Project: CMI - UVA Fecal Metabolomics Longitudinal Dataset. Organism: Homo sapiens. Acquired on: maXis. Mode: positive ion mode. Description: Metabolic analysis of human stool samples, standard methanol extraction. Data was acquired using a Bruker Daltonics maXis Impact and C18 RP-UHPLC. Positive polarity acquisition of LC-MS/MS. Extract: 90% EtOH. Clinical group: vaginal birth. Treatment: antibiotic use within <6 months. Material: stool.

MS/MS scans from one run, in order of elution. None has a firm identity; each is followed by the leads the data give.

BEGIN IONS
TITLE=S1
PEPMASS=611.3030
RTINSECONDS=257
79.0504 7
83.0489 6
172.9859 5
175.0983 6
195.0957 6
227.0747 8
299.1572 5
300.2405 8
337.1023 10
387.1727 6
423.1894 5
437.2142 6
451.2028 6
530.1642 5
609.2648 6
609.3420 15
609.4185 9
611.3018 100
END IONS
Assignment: Composition C29H48NaO12+; not identified further. This ion alone may not settle the call.

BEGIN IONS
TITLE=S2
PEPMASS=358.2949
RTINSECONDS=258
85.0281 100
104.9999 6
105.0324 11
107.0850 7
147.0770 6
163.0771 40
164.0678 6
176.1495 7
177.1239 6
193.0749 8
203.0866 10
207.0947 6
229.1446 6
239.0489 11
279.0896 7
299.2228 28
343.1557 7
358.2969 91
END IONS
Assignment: Best ion formula, uncertain: C20H40NO4+.
Peaks:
- 358.2969 precursor
- 299.2228 C17H31O4+ (C3H9N lost)
- 229.1446 C12H21O4+
- 107.0850 C8H11+
- 105.0324 C7H5O+
- 85.0281 C4H5O2+

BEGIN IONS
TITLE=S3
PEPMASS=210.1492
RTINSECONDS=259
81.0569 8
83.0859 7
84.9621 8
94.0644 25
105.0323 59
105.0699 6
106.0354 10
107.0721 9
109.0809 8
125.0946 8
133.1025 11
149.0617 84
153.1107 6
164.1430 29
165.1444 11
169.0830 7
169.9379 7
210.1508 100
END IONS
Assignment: Neutral losses: CH2O2 to 164.1430. Small ions: 164.1430 C11H18N+, 105.0699 C8H9+, 94.0644 C6H8N+, 83.0859 C6H11+.

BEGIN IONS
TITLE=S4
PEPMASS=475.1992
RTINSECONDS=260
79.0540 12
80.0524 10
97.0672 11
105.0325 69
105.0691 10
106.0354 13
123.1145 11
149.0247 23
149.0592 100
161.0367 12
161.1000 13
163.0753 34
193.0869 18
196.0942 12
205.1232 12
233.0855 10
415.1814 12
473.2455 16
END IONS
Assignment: Small ions: 105.0691 C8H9+, 79.0540 C6H7+.

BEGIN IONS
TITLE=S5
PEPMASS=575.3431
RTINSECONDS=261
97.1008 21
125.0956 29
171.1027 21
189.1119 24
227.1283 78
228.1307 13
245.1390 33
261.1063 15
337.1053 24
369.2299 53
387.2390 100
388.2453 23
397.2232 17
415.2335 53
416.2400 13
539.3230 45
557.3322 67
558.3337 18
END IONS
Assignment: Best ion formula, uncertain: C29H51O11+.
Peaks:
- 557.3322 C29H49O10+ (H2O lost)
- 539.3230 C29H47O9+ (2 H2O lost)
- 416.2400 C21H36O8+•
- 415.2335 C21H35O8+
- 397.2232 C21H33O7+
- 387.2390 C20H35O7+
- 245.1390 C12H21O5+
- 227.1283 C12H19O4+
- 189.1119 C9H17O4+
- 125.0956 C8H13O+
- 97.1008 C7H13+

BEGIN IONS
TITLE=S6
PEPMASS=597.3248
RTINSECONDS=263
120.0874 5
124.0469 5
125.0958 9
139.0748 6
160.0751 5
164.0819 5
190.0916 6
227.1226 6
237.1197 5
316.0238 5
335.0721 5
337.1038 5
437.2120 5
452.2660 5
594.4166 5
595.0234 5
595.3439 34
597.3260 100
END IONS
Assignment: Best ion formula, uncertain: C29H50NaO11+. This ion alone may not settle the call.

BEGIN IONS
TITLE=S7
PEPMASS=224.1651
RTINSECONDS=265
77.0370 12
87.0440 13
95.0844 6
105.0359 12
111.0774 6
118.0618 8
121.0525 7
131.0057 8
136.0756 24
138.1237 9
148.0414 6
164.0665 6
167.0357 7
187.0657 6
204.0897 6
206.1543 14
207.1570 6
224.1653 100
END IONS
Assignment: C13H22NO2+; most likely C13H21NO2 as [M+H]+. No structure assigned.

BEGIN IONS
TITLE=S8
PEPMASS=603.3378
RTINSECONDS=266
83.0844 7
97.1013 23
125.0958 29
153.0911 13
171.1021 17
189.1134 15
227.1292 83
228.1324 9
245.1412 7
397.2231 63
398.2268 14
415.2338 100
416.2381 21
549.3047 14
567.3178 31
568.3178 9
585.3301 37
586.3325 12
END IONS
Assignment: Best ion formula, uncertain: C30H51O12+.
Peaks:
- 567.3178 C30H47O10+ (2 H2O lost)
- 549.3047 C30H45O9+ (3 H2O lost)
- 415.2338 C21H35O8+
- 397.2231 C21H33O7+
- 171.1021 C9H15O3+
- 153.0911 C9H13O2+
- 125.0958 C8H13O+
- 97.1013 C7H13+
- 83.0844 C6H11+

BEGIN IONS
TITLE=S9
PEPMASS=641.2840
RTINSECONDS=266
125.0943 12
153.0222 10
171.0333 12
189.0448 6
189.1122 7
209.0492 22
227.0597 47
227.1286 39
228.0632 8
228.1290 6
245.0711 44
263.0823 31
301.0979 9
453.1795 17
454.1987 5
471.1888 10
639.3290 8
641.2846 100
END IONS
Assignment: No confident match or formula.

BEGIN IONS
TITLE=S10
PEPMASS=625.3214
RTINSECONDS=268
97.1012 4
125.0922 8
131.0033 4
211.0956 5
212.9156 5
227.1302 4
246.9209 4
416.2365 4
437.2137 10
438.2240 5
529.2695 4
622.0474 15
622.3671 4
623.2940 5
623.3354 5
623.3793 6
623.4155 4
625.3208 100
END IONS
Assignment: Best ion formula, uncertain: C30H50NaO12+. A better scan would help confirm this.

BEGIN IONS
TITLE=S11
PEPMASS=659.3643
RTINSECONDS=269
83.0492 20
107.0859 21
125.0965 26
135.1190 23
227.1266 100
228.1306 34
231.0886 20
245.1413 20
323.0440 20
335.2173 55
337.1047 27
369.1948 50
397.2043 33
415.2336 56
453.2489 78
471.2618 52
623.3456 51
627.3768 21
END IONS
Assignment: Best ion formula, uncertain: C33H55O13+. A better scan would help confirm this.

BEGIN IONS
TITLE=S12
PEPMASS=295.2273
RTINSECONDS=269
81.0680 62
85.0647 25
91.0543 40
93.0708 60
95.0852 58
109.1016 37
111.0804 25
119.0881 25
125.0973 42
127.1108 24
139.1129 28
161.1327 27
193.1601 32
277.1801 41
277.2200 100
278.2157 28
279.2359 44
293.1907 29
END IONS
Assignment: Composition C18H31O3+; not identified further.

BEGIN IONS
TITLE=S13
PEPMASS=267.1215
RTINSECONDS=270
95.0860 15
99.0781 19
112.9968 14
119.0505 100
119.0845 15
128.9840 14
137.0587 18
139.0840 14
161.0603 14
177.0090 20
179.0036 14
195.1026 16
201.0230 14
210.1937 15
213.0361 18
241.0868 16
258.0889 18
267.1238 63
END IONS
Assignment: Best ion formula, uncertain: C14H19O5+. A better scan would help confirm this. Some main peaks are unassigned, so the spectrum may be mixed.

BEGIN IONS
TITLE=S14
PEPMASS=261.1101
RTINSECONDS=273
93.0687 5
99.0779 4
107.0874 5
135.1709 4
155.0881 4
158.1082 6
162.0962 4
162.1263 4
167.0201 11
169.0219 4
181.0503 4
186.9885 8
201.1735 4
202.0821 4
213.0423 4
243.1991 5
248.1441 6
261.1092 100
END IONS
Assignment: Best ion formula, uncertain: C13H18NaO4+. A better scan would help confirm this.

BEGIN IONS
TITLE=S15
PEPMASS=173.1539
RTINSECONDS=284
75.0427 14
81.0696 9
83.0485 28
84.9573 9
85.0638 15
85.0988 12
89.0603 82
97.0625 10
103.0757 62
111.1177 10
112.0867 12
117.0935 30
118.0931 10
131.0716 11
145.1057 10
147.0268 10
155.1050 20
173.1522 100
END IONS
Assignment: C10H21O2+; most likely C10H20O2 as [M+H]+. No structure assigned. A better scan would help confirm this.
Candidates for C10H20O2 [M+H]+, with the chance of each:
- Methyl nonanoate, CCCCCCCCC(=O)OC: 0.36
- Capric acid, CCCCCCCCCC(=O)O: 0.19
- none of these: 0.45
Peaks:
- 173.1522 precursor
- 111.1177 C8H15+ (C2H6O2 lost)
- 103.0757 C5H11O2+ (C5H10 lost)
- 85.0638 C5H9O+ (C5H12O lost)
- 83.0485 C5H7O+ (C5H14O lost)
- 81.0696 C6H9+ (C4H12O2 lost)
